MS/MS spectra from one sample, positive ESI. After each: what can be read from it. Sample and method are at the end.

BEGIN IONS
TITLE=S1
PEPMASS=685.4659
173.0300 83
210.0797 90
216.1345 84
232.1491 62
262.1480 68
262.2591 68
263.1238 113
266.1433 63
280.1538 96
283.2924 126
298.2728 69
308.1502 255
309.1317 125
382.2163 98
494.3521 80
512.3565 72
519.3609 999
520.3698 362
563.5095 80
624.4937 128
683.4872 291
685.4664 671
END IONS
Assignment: Best ion formula, uncertain: C39H66NaO8+. Another ion of the same compound would help confirm this. It comes off at 593 s.

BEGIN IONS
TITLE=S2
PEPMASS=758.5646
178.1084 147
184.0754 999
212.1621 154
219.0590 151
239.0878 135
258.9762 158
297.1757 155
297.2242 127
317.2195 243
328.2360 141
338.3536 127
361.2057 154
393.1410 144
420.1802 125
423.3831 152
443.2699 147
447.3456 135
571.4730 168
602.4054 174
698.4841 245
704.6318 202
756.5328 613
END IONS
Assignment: Ion formula C42H81NO8P+; adduct and structure open. A better scan would help confirm this. It comes off at 634 s.

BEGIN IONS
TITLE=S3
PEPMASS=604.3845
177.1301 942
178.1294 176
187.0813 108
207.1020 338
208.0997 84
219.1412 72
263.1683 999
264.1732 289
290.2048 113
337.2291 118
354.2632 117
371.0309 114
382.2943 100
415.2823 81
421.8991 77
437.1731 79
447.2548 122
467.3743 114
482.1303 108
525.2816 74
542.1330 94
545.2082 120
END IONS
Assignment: Best ion formula, uncertain: C34H54NO8+. It comes off at 449 s.

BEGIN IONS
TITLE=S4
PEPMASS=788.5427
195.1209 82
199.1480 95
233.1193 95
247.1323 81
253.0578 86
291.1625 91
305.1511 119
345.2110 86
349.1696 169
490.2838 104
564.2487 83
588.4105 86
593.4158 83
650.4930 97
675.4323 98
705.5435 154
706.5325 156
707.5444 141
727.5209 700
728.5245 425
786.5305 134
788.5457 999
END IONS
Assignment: Best ion formula, uncertain: C42H79NO10P+. It comes off at 591 s.

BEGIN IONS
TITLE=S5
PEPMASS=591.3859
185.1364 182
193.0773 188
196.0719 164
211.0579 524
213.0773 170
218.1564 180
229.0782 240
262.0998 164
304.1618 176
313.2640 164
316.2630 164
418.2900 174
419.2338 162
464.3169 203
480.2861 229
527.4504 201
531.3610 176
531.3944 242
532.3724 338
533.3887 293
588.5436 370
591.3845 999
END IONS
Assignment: Best ion formula, uncertain: C32H56NaO8+. A better scan would help confirm this. It comes off at 585 s.

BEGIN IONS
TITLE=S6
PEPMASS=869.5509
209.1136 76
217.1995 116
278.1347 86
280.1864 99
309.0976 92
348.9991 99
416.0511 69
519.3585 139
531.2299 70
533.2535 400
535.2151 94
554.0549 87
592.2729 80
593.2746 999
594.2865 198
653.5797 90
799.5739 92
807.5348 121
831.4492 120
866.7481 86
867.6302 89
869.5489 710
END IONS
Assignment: Best ion formula, uncertain: C45H83NaO12P+. It comes off at 668 s.

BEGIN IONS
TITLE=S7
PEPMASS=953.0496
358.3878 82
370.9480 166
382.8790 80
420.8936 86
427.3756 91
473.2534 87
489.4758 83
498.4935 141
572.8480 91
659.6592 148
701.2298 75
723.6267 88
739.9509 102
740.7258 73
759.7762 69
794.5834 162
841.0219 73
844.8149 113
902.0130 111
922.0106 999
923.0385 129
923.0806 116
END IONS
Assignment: Precursor loses CH2O to 923.0385, CH5N to 922.0106. It comes off at 758 s.

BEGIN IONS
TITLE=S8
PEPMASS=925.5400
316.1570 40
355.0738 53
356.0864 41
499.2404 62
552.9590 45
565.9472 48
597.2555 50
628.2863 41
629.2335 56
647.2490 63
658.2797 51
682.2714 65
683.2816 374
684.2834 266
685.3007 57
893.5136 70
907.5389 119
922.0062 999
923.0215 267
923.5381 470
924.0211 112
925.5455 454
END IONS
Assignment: Best ion formula, uncertain: C55H74N4NaO7+. Another ion of the same compound would help confirm this. It comes off at 721 s.

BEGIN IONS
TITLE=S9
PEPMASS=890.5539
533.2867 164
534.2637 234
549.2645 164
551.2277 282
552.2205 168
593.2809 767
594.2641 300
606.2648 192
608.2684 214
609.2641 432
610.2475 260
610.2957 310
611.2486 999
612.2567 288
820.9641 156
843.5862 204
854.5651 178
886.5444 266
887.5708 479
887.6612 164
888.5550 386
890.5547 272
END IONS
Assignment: Best ion formula, uncertain: C54H73N4O7+. What was isolated is the M+1 isotope of that ion. It comes off at 694 s.

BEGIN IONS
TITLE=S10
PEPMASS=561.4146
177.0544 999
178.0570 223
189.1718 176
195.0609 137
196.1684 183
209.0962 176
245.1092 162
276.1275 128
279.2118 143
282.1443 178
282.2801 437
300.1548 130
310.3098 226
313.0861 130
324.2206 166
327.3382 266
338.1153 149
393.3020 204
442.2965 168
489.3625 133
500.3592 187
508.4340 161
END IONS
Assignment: Ion formula C34H57O6+; adduct and structure open. A better scan would help confirm this. Some main peaks are unassigned, so the spectrum may be mixed. It comes off at 586 s.

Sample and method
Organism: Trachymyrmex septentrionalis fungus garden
Acquired on: maXis
Extract: dichloromethane/methanol
Method: C18 reversed phase, ESI, maXis Q-TOF
Material: fungus garden
Data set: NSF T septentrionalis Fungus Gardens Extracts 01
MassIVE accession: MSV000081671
